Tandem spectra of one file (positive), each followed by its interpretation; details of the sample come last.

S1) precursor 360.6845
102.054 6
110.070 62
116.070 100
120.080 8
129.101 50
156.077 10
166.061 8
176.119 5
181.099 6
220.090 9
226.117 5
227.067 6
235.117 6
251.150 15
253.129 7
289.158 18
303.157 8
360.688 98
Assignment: Small ions: 116.070 C5H10NO2+, 102.054 C4H8NO2+. tR 193 s.

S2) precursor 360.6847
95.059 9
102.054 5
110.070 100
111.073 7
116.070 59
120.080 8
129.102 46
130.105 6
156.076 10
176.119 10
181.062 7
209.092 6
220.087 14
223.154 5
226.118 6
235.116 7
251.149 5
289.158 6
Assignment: Small ions: 116.070 C5H10NO2+, 102.054 C4H8NO2+. tR 190 s.

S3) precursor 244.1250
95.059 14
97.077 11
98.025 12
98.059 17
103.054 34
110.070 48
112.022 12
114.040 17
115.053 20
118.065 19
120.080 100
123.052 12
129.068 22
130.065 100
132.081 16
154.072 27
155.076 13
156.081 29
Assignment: Small ions: 97.077 C5H9N2+. tR 151 s.

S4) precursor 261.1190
96.043 3
98.059 14 C5H8NO+
107.048 100 C7H7O+
108.052 7
113.070 13 C5H9N2O+
119.048 8 C8H7O+
120.080 4
136.075 51 C8H10NO+
137.078 4
153.065 3
154.073 19
155.081 15 C7H11N2O2+
188.107 4
Assignment: [M+H]+ of C14H16N2O3; probably cyclo(tyrosyl-prolyl), O=C1NC(Cc2ccc(O)cc2)C(=O)N2CCCC12 or a near isomer. tR 132 s.
Ranked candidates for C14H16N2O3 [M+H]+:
- cyclo(tyrosyl-prolyl), O=C1NC(Cc2ccc(O)cc2)C(=O)N2CCCC12: 87%
- O=C1NC2CCCN(C2=O)C1Cc1ccc(O)cc1: 4%
- something else: 9%

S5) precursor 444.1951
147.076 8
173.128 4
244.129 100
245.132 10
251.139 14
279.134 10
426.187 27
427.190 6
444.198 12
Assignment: Precursor loses H2O to 426.187. Ranked ion formulas (unconfirmed): C22H31NNaO7+ (95% of fragment height); C19H30N3O9+ (88% of fragment height). The first would be C22H31NO7 as [M+Na]+. Under C22H31NNaO7+: assigned ions: 426.187 C22H29NNaO6+, 147.076 C8H12NaO+. tR 149 s.

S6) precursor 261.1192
96.043 5 C5H6NO+
98.059 14 C5H8NO+
107.048 100 C7H7O+
108.051 7
113.070 12 C5H9N2O+
119.048 9 C8H7O+
120.080 7
136.075 51 C8H10NO+
137.078 5
147.043 4
154.073 20
155.081 16 C7H11N2O2+
Assignment: [M+H]+ of C14H16N2O3; probably cyclo(tyrosyl-prolyl), O=C1NC(Cc2ccc(O)cc2)C(=O)N2CCCC12 or a near isomer. Class: Carboxylic acids and derivatives. tR 131 s.
Ranked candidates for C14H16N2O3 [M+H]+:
- cyclo(tyrosyl-prolyl), O=C1NC(Cc2ccc(O)cc2)C(=O)N2CCCC12: 87%
- O=C1NC2CCCN(C2=O)C1Cc1ccc(O)cc1: 4%
- something else: 9%

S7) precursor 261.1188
96.043 5 C5H6NO+
98.059 19 C5H8NO+
107.048 100 C7H7O+
108.052 7
113.070 14 C5H9N2O+
119.048 9 C8H7O+
136.075 55 C8H10NO+
137.078 5
147.044 4 C9H7O2+
153.065 3
154.073 19
155.081 15 C7H11N2O2+
233.129 3
Assignment: [M+H]+ of C14H16N2O3; probably cyclo(tyrosyl-prolyl), O=C1NC(Cc2ccc(O)cc2)C(=O)N2CCCC12 or a near isomer. tR 136 s.
Ranked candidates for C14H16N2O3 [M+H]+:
- cyclo(tyrosyl-prolyl), O=C1NC(Cc2ccc(O)cc2)C(=O)N2CCCC12: 87%
- O=C1NC2CCCN(C2=O)C1Cc1ccc(O)cc1: 4%
- something else: 9%

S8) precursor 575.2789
98.059 11 C5H8NO+
120.080 74
126.054 16 C6H8NO2+
187.108 41 C8H15N2O3+
188.111 10
198.124 11
217.082 12
217.134 100 C13H17N2O+
218.137 15
226.119 38
234.109 20
245.129 83
246.132 11
331.162 79
332.164 16
428.214 100
429.217 17
575.283 86 C27H39N6O8+ (precursor)
Assignment: [M+H]+ of C27H38N6O8; probably NC(=O)CCC(NC(=O)C1CCCN1C(=O)C1CCCN1C(=O)C(N)Cc1ccccc1)C(=O)NC(CO)C(=O)O or a near isomer. tR 195 s.
Ranked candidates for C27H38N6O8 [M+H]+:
- NC(=O)CCC(NC(=O)C1CCCN1C(=O)C1CCCN1C(=O)C(N)Cc1ccccc1)C(=O)NC(CO)C(=O)O: 76%
- something else: 24%

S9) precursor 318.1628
102.054 81 C4H8NO2+
120.080 71
125.071 43 C6H9N2O+
129.102 47 C6H13N2O+
130.049 64 C5H8NO3+
130.065 58 C9H8N+
130.085 44 C6H12NO2+
142.086 84 C7H12NO2+
146.060 25 C9H8NO+
147.113 36 C6H15N2O2+
148.060 64 C5H10NO4+
153.102 35 C8H13N2O+
188.070 27 C11H10NO2+
199.116 30
227.119 58
244.165 66 C11H22N3O3+
255.114 22
300.171 100
Assignment: Best ion formula, uncertain: C13H24N3O6+. tR 193 s.

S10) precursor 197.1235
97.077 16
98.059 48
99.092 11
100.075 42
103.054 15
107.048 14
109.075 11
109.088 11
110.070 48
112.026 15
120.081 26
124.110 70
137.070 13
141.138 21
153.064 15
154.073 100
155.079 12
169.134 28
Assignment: Small ions: 141.138 C8H17N2+. tR 132 s.

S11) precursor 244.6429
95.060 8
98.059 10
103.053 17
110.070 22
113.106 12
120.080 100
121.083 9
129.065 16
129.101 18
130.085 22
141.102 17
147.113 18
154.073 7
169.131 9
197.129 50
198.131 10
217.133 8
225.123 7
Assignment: Not annotated. tR 124 s.

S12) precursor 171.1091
97.064 23 C6H9O+
98.095 63 C6H12N+
104.048 51 C7H6N+
104.062 27
108.069 51
111.984 57
114.090 100 C6H12NO+
115.049 26 C4H7N2O2+
117.055 33
118.065 75 C8H8N+
121.076 53 C7H9N2+
122.083 22
126.091 39 C7H12NO+
128.049 56
129.049 31
130.065 24
132.044 88
146.059 27
Assignment: Ion C8H15N2O2+, likely [M+H]+ of C8H14N2O2; structure open. tR 122 s.

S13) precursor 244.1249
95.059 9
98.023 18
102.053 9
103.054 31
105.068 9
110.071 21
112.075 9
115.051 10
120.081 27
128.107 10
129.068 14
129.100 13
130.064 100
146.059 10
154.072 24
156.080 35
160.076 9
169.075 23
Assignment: Small ions: 102.053 C4H8NO2+. tR 153 s.

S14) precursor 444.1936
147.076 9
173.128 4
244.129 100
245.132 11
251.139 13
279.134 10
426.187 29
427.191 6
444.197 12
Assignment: Ranked ion formulas (unconfirmed): C19H30N3O9+ (88% of fragment height). tR 150 s.

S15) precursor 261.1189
96.043 4
98.059 25 C5H8NO+
107.048 100 C7H7O+
108.052 7
113.070 12 C5H9N2O+
119.048 10 C8H7O+
136.075 65 C8H10NO+
137.078 5
147.043 4
153.065 4
154.073 23
155.081 16 C7H11N2O2+
188.108 3
Assignment: [M+H]+ of C14H16N2O3; probably cyclo(tyrosyl-prolyl), O=C1NC(Cc2ccc(O)cc2)C(=O)N2CCCC12 or a near isomer. tR 144 s.
Ranked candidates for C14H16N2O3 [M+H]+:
- cyclo(tyrosyl-prolyl), O=C1NC(Cc2ccc(O)cc2)C(=O)N2CCCC12: 87%
- O=C1NC2CCCN(C2=O)C1Cc1ccc(O)cc1: 4%
- something else: 9%

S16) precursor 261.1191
96.044 4 C5H6NO+
98.059 19 C5H8NO+
107.048 100 C7H7O+
108.051 6
113.070 14 C5H9N2O+
119.048 9 C8H7O+
120.080 5
130.049 4 C5H8NO3+
132.101 4
136.075 52 C8H10NO+
137.078 4
147.043 4 C9H7O2+
153.065 4
154.073 19
155.081 15 C7H11N2O2+
198.112 3
Assignment: [M+H]+ of C14H16N2O3; probably cyclo(tyrosyl-prolyl), O=C1NC(Cc2ccc(O)cc2)C(=O)N2CCCC12 or a near isomer. tR 126 s.
Ranked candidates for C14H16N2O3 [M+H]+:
- cyclo(tyrosyl-prolyl), O=C1NC(Cc2ccc(O)cc2)C(=O)N2CCCC12: 87%
- O=C1NC2CCCN(C2=O)C1Cc1ccc(O)cc1: 4%
- something else: 9%

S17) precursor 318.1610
102.054 33 C4H8NO2+
116.070 10 C5H10NO2+
120.080 17
125.070 14 C6H9N2O+
129.101 28 C6H13N2O+
130.049 32 C5H8NO3+
130.063 12 C9H8N+
130.086 15 C6H12NO2+
142.085 58 C7H12NO2+
147.112 24 C6H15N2O2+
148.060 65 C5H10NO4+
188.071 10 C11H10NO2+
199.115 29
227.118 23
244.166 59 C11H22N3O3+
255.113 29
286.166 100
300.171 33
Assignment: Best ion formula, uncertain: C13H24N3O6+. This spectrum alone may not be enough to confirm it. tR 195 s.

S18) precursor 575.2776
98.060 9 C5H8NO+
120.080 65
126.055 12 C6H8NO2+
198.124 11
216.098 12 C8H14N3O4+
217.083 12
217.133 100 C13H17N2O+
218.136 13
226.118 34 C10H16N3O3+
234.108 14
245.129 82
246.132 13
314.135 11
331.161 85
332.165 11
428.214 99
429.216 19
575.283 75 C27H39N6O8+ (precursor)
Assignment: [M+H]+ of C27H38N6O8; probably NC(=O)CCC(NC(=O)C1CCCN1C(=O)C1CCCN1C(=O)C(N)Cc1ccccc1)C(=O)NC(CO)C(=O)O or a near isomer. tR 199 s.
Ranked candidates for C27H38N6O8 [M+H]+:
- NC(=O)CCC(NC(=O)C1CCCN1C(=O)C1CCCN1C(=O)C(N)Cc1ccccc1)C(=O)NC(CO)C(=O)O: 76%
- something else: 24%

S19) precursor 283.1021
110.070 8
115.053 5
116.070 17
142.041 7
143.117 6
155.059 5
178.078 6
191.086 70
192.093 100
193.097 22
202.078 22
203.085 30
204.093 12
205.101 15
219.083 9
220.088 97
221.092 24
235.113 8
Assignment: Ion formula C14H16N2NaO3+; adduct and structure open. This ion alone may not settle the call. tR 146 s.

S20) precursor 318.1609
102.054 15 C4H8NO2+
120.080 16
125.070 12 C6H9N2O+
129.102 27 C6H13N2O+
130.049 14 C5H8NO3+
130.064 13 C9H8N+
130.086 13 C6H12NO2+
142.086 31 C7H12NO2+
147.112 30 C6H15N2O2+
148.060 23 C5H10NO4+
153.101 13 C8H13N2O+
188.070 11 C11H10NO2+
199.116 36
227.118 29
244.165 76 C11H22N3O3+
255.113 33
286.165 100
300.171 48
Assignment: Best ion formula, uncertain: C13H24N3O6+. This spectrum alone may not be enough to confirm it. tR 201 s.

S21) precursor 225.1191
108.044 3
125.070 100 C6H9N2O+
153.102 20 C8H13N2O+
158.027 5
181.097 41 C9H13N2O2+
212.038 3
Assignment: Best ion formula, uncertain: C11H17N2O3+. A better scan would help confirm this. tR 198 s.

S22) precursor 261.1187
96.043 4 C5H6NO+
98.059 16 C5H8NO+
107.048 100 C7H7O+
108.052 6
113.070 13 C5H9N2O+
119.048 8 C8H7O+
120.080 5
136.075 50 C8H10NO+
137.078 5
147.043 4 C9H7O2+
153.066 3
154.073 19
155.081 16 C7H11N2O2+
188.107 3
Assignment: [M+H]+ of C14H16N2O3; probably cyclo(tyrosyl-prolyl), O=C1NC(Cc2ccc(O)cc2)C(=O)N2CCCC12 or a near isomer. tR 133 s.
Ranked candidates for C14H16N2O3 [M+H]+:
- cyclo(tyrosyl-prolyl), O=C1NC(Cc2ccc(O)cc2)C(=O)N2CCCC12: 87%
- O=C1NC2CCCN(C2=O)C1Cc1ccc(O)cc1: 4%
- something else: 9%

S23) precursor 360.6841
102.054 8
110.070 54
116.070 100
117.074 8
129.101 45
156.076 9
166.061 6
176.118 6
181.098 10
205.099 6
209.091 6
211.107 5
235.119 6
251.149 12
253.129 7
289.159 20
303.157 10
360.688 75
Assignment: Small ions: 116.070 C5H10NO2+, 102.054 C4H8NO2+. tR 196 s.

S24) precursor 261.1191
96.043 4
98.059 21 C5H8NO+
107.048 100 C7H7O+
108.052 6
113.070 12 C5H9N2O+
119.048 10 C8H7O+
136.075 67 C8H10NO+
137.078 5
147.043 5 C9H7O2+
153.065 4
154.073 21
155.081 17 C7H11N2O2+
Assignment: [M+H]+ of C14H16N2O3; probably cyclo(tyrosyl-prolyl), O=C1NC(Cc2ccc(O)cc2)C(=O)N2CCCC12 or a near isomer. Class: Carboxylic acids and derivatives. tR 146 s.
Ranked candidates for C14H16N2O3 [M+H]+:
- cyclo(tyrosyl-prolyl), O=C1NC(Cc2ccc(O)cc2)C(=O)N2CCCC12: 87%
- O=C1NC2CCCN(C2=O)C1Cc1ccc(O)cc1: 4%
- something else: 9%

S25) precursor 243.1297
96.044 25 C5H6NO+
98.060 17 C5H8NO+
98.096 35 C6H12N+
103.054 29 C8H7+
110.069 36
113.106 24 C6H13N2+
120.080 73
129.066 68 C5H9N2O2+
129.100 15 C6H13N2O+
130.048 23 C5H8NO3+
130.066 14 C9H8N+
141.066 19 C6H9N2O2+
152.106 20 C9H14NO+
153.140 17
169.133 30 C9H17N2O+
197.128 100 C10H17N2O2+
198.131 20
225.123 14 C11H17N2O3+
Assignment: Ion C11H19N2O4+, likely [M+H]+ of C11H18N2O4; structure open. A better scan would help confirm this. tR 199 s.

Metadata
Sample origin: Photorhabdus or Xenorhabdus
Acquired on: impact
Study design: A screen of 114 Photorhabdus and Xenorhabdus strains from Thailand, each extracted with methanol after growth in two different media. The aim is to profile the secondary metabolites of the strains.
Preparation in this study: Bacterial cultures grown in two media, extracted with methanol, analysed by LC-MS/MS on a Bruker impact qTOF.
Material: bacterial culture extract
Method: Bruker impact qTOF LC-MS/MS
Extract: methanol
Data set: PhotoXeno Thai screen
Repository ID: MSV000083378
